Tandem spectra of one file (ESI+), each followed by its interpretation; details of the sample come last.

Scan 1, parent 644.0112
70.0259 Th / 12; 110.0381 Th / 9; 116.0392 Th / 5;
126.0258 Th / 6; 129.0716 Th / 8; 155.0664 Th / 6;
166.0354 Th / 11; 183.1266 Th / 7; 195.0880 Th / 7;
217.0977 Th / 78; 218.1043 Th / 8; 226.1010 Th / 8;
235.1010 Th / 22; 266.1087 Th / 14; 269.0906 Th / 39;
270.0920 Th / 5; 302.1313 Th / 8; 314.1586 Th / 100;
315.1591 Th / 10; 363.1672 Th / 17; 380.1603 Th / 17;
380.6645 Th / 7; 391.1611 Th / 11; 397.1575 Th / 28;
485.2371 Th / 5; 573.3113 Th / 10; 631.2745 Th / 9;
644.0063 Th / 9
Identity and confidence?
Reads as inorganic or metal-containing ion. A better scan would help confirm this. Estimated probability 0.78. Retention 14 s.

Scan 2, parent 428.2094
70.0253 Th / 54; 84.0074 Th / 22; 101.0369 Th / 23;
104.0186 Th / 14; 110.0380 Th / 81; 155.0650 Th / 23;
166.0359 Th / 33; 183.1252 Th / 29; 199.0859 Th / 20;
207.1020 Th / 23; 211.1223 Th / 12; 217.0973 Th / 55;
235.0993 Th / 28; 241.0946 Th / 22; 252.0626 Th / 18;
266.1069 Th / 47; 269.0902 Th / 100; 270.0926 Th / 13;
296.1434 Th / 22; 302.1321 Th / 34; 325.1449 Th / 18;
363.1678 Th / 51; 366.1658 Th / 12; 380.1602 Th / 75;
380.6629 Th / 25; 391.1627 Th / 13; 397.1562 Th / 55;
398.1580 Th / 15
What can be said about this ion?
Likely calcium adduct ion: CaC17H39NO6Cl+. Estimated probability 0.59. Retention 16 s.

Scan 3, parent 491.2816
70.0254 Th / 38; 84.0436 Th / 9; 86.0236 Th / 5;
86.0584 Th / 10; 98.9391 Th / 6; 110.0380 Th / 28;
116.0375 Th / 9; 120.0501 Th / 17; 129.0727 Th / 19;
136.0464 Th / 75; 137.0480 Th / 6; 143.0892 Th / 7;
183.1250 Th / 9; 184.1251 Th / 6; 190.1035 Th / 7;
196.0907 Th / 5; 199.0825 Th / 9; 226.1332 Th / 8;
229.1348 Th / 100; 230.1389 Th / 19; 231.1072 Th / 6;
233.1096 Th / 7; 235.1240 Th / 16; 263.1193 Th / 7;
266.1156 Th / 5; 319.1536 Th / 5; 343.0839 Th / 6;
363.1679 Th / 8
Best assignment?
Low-mass fragments fit 86.0236 C3H4NO2+, 84.0436 C4H6NO+. Retention 173 s.

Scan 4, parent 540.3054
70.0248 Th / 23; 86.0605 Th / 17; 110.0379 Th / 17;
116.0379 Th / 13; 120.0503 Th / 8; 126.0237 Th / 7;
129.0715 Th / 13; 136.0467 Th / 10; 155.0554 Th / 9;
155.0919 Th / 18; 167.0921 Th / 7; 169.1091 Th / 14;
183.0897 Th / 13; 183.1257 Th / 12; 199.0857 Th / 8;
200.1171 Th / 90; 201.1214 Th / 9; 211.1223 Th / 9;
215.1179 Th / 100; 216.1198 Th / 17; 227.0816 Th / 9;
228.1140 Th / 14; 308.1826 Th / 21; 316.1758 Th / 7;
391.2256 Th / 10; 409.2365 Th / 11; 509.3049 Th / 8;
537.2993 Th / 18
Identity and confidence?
Low-mass fragments fit 86.0605 C4H8NO+. Retention 184 s.

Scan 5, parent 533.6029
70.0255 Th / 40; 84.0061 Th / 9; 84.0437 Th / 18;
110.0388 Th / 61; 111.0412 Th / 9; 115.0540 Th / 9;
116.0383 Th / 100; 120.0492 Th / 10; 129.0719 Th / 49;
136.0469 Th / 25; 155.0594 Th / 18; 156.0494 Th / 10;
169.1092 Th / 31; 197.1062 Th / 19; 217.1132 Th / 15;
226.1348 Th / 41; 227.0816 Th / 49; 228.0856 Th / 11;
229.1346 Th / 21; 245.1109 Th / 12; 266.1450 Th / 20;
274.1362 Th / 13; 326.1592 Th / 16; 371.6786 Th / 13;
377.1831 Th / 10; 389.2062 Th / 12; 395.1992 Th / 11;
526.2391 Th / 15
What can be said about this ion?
Low-mass fragments fit 115.0540 C9H7+, 84.0437 C4H6NO+. Commonly read as 84.0437 (glutamate or glutamine fragment), though other structures fit. Retention 186 s.

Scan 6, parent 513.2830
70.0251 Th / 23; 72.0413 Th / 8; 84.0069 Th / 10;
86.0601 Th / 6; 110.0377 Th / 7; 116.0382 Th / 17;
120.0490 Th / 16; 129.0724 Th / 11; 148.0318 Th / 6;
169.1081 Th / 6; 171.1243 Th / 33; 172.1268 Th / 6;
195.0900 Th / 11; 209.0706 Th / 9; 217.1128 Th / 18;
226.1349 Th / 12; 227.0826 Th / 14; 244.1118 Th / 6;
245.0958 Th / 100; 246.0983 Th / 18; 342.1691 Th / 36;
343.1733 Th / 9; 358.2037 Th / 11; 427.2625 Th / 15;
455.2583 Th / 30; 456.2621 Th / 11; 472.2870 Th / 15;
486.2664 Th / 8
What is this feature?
Low-mass fragments fit 169.1081 C7H13N4O+, 86.0601 C4H8NO+. Retention 194 s.

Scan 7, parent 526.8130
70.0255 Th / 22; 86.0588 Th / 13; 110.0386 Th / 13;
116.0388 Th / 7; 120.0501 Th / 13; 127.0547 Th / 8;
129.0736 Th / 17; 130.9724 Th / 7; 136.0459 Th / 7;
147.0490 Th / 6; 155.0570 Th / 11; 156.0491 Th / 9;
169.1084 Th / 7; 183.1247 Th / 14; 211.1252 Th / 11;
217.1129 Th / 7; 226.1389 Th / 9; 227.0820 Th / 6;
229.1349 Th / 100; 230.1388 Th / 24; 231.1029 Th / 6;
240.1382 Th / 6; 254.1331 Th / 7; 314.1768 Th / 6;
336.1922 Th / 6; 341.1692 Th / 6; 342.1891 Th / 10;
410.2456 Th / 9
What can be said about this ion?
Low-mass fragments fit 169.1084 C7H13N4O+, 127.0547 C10H7+. Retention 197 s.

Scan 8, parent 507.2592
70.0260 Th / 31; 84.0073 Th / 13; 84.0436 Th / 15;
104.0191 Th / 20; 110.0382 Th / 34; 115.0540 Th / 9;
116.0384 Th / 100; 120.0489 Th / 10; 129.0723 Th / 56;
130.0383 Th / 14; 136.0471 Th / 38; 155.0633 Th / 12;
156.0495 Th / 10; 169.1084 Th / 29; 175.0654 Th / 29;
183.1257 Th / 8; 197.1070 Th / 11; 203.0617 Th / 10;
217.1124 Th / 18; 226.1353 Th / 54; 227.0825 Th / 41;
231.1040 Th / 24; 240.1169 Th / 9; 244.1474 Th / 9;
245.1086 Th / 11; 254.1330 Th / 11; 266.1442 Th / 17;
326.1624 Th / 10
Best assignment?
Low-mass fragments fit 169.1084 C7H13N4O+, 115.0540 C9H7+, 84.0436 C4H6NO+, 84.0073 C3H2NO2+. Retention 198 s.

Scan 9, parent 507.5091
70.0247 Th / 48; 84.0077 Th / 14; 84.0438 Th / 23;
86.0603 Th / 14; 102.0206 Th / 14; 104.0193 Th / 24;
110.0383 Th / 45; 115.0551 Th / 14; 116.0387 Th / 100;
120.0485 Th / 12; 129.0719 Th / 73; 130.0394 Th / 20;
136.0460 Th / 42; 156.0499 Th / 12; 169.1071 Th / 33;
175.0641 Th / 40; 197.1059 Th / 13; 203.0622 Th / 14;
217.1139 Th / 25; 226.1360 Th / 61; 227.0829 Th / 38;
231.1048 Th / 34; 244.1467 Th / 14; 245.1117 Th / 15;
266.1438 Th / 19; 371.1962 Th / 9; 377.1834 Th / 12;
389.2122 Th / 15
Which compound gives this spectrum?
Low-mass fragments fit 130.0394 C7H4N3+, 86.0603 C4H8NO+, 84.0438 C4H6NO+, 84.0077 C3H2NO2+. Commonly read as 84.0438 (glutamate or glutamine fragment), though other structures fit. Retention 204 s.

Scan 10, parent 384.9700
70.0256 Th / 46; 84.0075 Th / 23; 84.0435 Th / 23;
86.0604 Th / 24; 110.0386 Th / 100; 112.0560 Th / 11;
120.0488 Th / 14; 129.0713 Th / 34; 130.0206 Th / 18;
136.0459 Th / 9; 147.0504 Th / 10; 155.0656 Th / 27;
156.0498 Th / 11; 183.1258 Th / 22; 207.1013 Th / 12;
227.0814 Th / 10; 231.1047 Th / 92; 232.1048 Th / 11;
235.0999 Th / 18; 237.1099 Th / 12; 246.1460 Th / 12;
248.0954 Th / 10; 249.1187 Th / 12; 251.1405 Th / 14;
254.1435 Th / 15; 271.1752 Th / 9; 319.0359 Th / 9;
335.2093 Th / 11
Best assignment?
Low-mass fragments fit 86.0604 C4H8NO+, 84.0075 C3H2NO2+. Retention 212 s.

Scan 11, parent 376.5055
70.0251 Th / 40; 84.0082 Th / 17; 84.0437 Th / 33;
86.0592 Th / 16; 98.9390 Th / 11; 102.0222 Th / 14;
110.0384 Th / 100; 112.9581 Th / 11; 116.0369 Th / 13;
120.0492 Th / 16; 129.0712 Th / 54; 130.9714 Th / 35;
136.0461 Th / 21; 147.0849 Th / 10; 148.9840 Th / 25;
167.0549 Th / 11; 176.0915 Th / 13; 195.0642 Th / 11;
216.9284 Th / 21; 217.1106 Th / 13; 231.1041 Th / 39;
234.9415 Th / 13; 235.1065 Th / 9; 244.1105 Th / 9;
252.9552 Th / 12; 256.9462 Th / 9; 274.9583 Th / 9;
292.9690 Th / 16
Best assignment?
Reads as inorganic or metal-containing ion. A better scan would help confirm this. Estimated probability 0.65. Retention 213 s.

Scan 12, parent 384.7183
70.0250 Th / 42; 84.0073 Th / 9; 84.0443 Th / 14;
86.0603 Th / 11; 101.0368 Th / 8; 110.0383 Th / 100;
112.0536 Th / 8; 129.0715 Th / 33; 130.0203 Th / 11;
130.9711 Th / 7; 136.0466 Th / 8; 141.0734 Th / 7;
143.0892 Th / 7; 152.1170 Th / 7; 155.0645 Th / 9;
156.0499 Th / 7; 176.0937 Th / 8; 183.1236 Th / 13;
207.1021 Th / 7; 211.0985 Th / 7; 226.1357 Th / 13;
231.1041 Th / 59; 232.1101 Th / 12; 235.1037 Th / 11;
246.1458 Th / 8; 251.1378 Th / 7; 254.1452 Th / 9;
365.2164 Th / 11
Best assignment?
Low-mass fragments fit 86.0603 C4H8NO+, 84.0443 C4H6NO+, 84.0073 C3H2NO2+. Retention 213 s.

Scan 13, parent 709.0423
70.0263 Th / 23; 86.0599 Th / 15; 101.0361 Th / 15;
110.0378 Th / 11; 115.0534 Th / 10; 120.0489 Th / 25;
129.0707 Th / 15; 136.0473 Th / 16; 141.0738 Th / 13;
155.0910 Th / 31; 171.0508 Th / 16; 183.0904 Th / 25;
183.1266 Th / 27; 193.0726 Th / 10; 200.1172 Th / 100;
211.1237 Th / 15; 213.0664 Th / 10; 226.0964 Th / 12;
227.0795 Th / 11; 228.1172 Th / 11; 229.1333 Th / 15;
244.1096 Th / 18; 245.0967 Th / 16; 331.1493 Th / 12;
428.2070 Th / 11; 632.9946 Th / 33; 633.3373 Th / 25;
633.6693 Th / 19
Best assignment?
Low-mass fragments fit 86.0599 C4H8NO+. Retention 218 s.

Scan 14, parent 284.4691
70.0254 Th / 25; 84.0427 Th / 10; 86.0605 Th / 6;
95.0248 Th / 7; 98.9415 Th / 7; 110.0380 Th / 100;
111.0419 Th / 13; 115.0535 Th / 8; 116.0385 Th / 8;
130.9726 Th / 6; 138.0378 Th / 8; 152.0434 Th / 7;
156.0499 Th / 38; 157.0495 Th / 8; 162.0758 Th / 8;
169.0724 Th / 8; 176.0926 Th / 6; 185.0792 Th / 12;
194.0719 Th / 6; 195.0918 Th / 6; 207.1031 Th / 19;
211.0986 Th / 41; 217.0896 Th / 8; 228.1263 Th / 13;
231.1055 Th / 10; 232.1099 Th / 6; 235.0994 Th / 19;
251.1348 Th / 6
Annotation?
Unassigned. Retention 239 s.

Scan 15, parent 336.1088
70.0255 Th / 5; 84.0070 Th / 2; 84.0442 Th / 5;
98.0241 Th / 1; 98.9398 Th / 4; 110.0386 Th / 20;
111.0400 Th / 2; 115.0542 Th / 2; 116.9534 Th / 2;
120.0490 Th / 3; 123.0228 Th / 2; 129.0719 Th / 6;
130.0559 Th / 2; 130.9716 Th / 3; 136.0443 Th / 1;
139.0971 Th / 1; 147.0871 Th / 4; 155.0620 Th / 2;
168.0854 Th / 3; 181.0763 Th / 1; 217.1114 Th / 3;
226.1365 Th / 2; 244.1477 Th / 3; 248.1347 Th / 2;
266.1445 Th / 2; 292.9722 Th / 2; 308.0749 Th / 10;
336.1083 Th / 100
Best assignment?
Low-mass fragments fit 139.0971 C6H11N4+, 115.0542 C9H7+, 98.0241 C4H4NO2+, 84.0442 C4H6NO+. Commonly read as 84.0442 (glutamate or glutamine fragment), though other structures fit. Retention 267 s.

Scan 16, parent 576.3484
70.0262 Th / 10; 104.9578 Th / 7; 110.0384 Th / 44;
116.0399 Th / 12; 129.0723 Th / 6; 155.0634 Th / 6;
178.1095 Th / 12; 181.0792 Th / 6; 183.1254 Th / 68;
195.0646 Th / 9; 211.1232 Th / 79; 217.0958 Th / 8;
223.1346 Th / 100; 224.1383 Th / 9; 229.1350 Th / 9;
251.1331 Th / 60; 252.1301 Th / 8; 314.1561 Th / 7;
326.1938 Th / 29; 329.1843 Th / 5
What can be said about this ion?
Formula candidates: C31H50N3O5S+, score 0.16. Retention 294 s.

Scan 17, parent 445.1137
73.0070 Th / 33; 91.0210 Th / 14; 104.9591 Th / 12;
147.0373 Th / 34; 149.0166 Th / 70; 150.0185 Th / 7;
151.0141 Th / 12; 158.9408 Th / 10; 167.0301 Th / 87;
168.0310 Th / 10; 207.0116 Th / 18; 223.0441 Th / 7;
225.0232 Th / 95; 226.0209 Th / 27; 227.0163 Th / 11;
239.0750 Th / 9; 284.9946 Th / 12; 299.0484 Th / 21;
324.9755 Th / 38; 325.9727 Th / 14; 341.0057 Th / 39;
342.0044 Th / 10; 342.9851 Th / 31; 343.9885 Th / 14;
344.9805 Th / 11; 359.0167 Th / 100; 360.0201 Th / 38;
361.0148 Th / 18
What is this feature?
Formula candidates: C14H25N2O12S+, score 0.14. Retention 393 s.

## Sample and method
Instrument: impact HD
Run type: blank
Project: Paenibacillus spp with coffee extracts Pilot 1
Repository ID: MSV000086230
